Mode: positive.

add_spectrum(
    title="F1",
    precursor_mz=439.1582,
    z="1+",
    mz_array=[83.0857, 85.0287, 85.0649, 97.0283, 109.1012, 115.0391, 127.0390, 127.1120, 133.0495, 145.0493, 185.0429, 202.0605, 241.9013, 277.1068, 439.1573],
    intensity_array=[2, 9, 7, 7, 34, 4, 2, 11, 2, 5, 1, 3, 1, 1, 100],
    label=["C6H11+", "C4H5O2+", "C5H9O+", "C5H5O2+", "C8H13+", "C5H7O3+", "C6H7O3+", "C8H15O+", "C5H9O4+", "C6H9O4+", "", "C10H11NaO3+•", "", "C15H17O5+ loss of C4H11NaO5", "C19H28NaO10+ (precursor)"]
)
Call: C19H28NaO10+; most likely C19H28O10 as [M+Na]+. No structure assigned. Class: Organooxygen compounds. This scan alone may not settle the call. (p = 0.82). Retention time: 1.9 min.
Structure candidates for C19H28O10 [M+Na]+, most likely first: CCC(C)(O)C(O)C(=O)OCc1ccc(OC2OC(CO)C(O)C(O)C2O)cc1, p=30% | other, p=70%

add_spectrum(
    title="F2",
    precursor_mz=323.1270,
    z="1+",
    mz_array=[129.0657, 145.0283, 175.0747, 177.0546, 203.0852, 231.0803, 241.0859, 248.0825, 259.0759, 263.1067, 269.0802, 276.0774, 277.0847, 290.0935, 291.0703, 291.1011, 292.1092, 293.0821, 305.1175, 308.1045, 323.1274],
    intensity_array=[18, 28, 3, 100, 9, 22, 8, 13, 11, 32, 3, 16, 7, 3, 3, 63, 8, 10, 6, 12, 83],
    label=["", "C9H5O2+ loss of C11H14O2", "", "C10H9O3+ loss of C10H10O", "C16H11+ loss of C4H8O4", "C17H11O+ loss of C3H8O3", "C15H13O3+ loss of C5H6O", "C17H12O2+•", "C18H11O2+ loss of C2H8O2", "C18H15O2+ loss of C2H4O2", "", "C18H12O3+•", "C18H13O3+ loss of C2H6O", "", "", "C19H15O3+ loss of CH4O", "", "C18H13O4+ loss of C2H6", "C20H17O3+ loss of H2O", "C19H16O4+•", "C20H19O4+ (precursor)"]
)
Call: Best ion formula, uncertain: C20H19O4+. (p = 0.69). Retention time: 1.9 min.

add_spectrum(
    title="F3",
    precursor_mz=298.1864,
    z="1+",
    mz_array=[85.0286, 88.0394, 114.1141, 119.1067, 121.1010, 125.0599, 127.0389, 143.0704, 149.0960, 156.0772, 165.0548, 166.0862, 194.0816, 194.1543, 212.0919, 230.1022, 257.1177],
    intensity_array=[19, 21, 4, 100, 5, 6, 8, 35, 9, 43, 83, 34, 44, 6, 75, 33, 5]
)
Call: Low-mass fragments fit 119.1067 C6H15O2+, 88.0394 C3H6NO2+, 85.0286 C4H5O2+. Retention time: 2.0 min.

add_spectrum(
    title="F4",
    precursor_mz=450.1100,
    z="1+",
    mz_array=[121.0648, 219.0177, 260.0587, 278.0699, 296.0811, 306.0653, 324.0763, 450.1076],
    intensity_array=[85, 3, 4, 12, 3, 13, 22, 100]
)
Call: Tentative formulas, best first: C21H21N3NaO5S+, score 0.74. Under C21H21N3NaO5S+: fragment formulas: 260.0587 C10H14NO5S+, 121.0648 C8H9O+. Retention time: 2.0 min.

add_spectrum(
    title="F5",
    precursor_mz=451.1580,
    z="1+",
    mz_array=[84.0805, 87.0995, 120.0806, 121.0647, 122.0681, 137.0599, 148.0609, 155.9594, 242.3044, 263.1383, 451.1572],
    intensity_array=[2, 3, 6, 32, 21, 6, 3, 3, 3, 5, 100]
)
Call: Low-mass fragments fit 120.0806 C8H10N+, 84.0805 C5H10N+. Tentative formulas, best first: C17H27N2O12+, score 0.17. Retention time: 2.0 min.

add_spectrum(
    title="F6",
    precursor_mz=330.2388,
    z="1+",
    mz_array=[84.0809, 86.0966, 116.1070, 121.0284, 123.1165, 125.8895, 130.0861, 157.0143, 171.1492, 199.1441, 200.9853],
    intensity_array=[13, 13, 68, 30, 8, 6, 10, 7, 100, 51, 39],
    label=["C5H10N+", "C5H12N+", "C6H14NO+", "C7H5O2+", "C9H15+", "", "C6H12NO2+", "", "C9H19N2O+ loss of C7H13NO3", "C10H19N2O2+ loss of C6H13NO2", ""]
)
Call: Best ion formula, uncertain: C16H32N3O4+. (p = 0.71). Retention time: 2.1 min.
Structure candidates for C16H31N3O4 [M+H]+, most likely first: Val-Val-Ile, CCC(C)C(NC(=O)C(NC(=O)C(N)C(C)C)C(C)C)C(=O)O, p=6% | Val-Val-Leu, CC(C)CC(NC(=O)C(NC(=O)C(N)C(C)C)C(C)C)C(=O)O, p=4% | CCC(NC(=O)C(N)C(C)CC)C(=O)NC(CC(C)C)C(=O)O (in silico), p=4% | other, p=86%

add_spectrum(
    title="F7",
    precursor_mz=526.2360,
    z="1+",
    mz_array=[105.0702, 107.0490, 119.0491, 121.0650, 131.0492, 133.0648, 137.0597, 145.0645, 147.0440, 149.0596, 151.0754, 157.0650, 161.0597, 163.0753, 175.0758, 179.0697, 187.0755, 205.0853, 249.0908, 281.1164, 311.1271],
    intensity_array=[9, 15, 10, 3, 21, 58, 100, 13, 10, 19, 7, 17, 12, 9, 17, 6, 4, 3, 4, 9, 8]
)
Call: Low-mass fragments fit 105.0702 C8H9+. Tentative formulas, best first: C29H37NO6P+, score 0.16. Retention time: 2.2 min.

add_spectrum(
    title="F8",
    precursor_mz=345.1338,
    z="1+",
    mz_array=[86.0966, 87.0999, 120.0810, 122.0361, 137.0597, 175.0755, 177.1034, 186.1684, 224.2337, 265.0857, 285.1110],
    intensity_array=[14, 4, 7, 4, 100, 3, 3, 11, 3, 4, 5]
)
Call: Low-mass fragments fit 120.0810 C8H10N+, 86.0966 C5H12N+. Retention time: 2.3 min.

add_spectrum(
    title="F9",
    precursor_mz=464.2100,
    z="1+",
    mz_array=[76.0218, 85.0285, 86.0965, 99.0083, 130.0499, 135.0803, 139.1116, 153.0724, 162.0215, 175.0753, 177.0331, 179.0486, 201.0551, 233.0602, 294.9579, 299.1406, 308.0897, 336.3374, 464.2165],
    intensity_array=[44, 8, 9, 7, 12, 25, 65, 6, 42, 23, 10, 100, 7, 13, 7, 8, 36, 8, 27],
    label=["C2H6NS+", "C4H5O2+", "C5H12N+", "C4H3O3+", "C5H8NO3+", "C9H11O+", "C9H15O+", "C9H13S+", "C5H8NO3S+", "C11H11O2+", "", "", "", "", "", "", "C10H18N3O6S+ loss of C9H16O2", "", ""]
)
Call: Likely 4-hydroxynonenal glutathione, CCCCCC(O)C(CC=O)SCC(NC(=O)CCC(N)C(=O)O)C(=O)NCC(=O)O or a close isomer (C19H33N3O8S, [M+H]+). (p = 0.89). Retention time: 2.4 min.
Structure candidates for C19H33N3O8S [M+H]+, most likely first: GSHNA, CCCCCC1OC(O)CC1SCC(NC(=O)CCC(N)C(=O)O)C(=O)NCC(=O)O, p=30% | 4-hydroxynonenal glutathione, CCCCCC(O)C(CC=O)SCC(NC(=O)CCC(N)C(=O)O)C(=O)NCC(=O)O, p=22% | CCCCCC(O)CC=C(O)NC(CCC(=O)NC(CS)C(=O)NCC(=O)O)C(=O)O, p=3% | other, p=45%

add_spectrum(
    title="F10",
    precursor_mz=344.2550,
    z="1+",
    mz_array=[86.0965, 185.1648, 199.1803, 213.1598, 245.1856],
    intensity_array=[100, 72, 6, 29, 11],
    label=["C5H12N+", "C10H21N2O+ loss of C7H13NO3", "C11H23N2O+ loss of C6H11NO3", "C11H21N2O2+ loss of C6H13NO2", "C12H25N2O3+ loss of C5H9NO"]
)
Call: [M+H]+ of C17H33N3O4; a weak lead is Val-Leu-Ile, CCC(C)C(NC(=O)C(CC(C)C)NC(=O)C(N)C(C)C)C(=O)O or something close to it. (p = 0.51). Retention time: 2.4 min.

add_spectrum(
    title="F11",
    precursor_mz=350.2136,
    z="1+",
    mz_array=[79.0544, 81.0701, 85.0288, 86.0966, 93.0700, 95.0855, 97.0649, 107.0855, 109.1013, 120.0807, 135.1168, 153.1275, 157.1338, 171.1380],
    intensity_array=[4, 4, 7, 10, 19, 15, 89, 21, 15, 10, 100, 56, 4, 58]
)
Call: Low-mass fragments fit 135.1168 C10H15+, 120.0807 C8H10N+, 109.1013 C8H13+, 107.0855 C8H11+, 95.0855 C7H11+, 93.0700 C7H9+, 86.0966 C5H12N+, 85.0288 C4H5O2+. Tentative formulas, best first: C23H28NO2+, score 0.37. Retention time: 2.4 min.

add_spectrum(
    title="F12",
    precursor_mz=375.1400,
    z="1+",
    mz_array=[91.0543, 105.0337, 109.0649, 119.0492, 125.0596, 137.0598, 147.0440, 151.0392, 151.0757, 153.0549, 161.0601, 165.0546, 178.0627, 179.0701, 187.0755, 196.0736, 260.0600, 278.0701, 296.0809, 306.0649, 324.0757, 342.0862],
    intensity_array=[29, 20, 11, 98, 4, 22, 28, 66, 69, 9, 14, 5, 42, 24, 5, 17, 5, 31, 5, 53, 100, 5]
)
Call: Low-mass fragments fit 153.0549 C8H9O3+, 91.0543 C7H7+. Retention time: 2.5 min.

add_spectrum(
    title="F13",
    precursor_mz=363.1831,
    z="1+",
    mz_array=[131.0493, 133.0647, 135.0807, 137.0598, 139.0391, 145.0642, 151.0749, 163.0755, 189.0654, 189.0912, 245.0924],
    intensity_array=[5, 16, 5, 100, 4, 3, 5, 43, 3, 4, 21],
    label=["C9H7O+", "C9H9O+", "C9H11O+", "C8H9O2+", "C7H7O3+", "", "C9H11O2+", "C10H11O2+", "", "C12H13O2+ loss of C8H14O4", ""]
)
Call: Tentatively Secoisolariciresinol, COc1cc(CC(CO)C(CO)Cc2ccc(O)c(OC)c2)ccc1O (C20H26O6, [M+H]+). (p = 0.61). Retention time: 2.6 min.
Structure candidates for C20H26O6 [M+H]+, most likely first: Secoisolariciresinol, COc1cc(CC(CO)C(CO)Cc2ccc(O)c(OC)c2)ccc1O, p=61% | Tetrahydrodehydrodiconiferyl alcohol, COc1cc(CC(CO)c2cc(CCCO)cc(OC)c2O)ccc1O, p=3% | other, p=36%

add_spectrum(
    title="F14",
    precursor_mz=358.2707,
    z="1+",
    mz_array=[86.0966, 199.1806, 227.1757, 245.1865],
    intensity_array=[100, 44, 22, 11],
    label=["C5H12N+", "C11H23N2O+ loss of C7H13NO3", "C12H23N2O2+ loss of C6H13NO2", "C12H25N2O3+ loss of C6H11NO"]
)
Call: C18H36N3O4+; most likely C18H35N3O4 as [M+H]+. No structure assigned. (p = 0.99). Retention time: 2.6 min.
Structure candidates for C18H35N3O4 [M+H]+, most likely first: Leu-leu-leu, CC(C)CC(N)C(=O)NC(CC(C)C)C(=O)NC(CC(C)C)C(=O)O, p=15% | Ile-Ile-Ile, CCC(C)C(N)C(=O)NC(C(=O)NC(C(=O)O)C(C)CC)C(C)CC, p=4% | other, p=81%

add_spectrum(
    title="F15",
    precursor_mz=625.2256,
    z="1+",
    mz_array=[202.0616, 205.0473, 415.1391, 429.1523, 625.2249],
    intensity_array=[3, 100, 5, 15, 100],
    label=["", "C9H10NaO4+", "C22H23O8+", "", "C31H38NaO12+ (precursor)"]
)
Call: Best ion formula, uncertain: C31H38NaO12+. (p = 0.67). Retention time: 2.7 min.

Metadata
Source: Cucumis melo
Mass spectrometer: q-exactive
Time: 45 days plant
Material: stem
Treatment: untreated seeds (control)
Data set: Bacterized plants 2 - control and 3610
